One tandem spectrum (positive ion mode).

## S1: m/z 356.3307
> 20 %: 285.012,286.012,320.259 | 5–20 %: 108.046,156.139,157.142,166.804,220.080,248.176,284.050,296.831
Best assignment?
By mass alone: 156.139 C9H18NO+, 108.046 C6H6NO+. Elutes at 18.2 min.

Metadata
Source: Mus musculus
Acquired on: LTQ Orbitrap Velos
Preparation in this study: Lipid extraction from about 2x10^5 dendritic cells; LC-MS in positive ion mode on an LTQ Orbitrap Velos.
Material: dendritic cells
Time: 4 h
Method: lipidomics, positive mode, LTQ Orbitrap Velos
Treatment: mock inoculum
Dataset: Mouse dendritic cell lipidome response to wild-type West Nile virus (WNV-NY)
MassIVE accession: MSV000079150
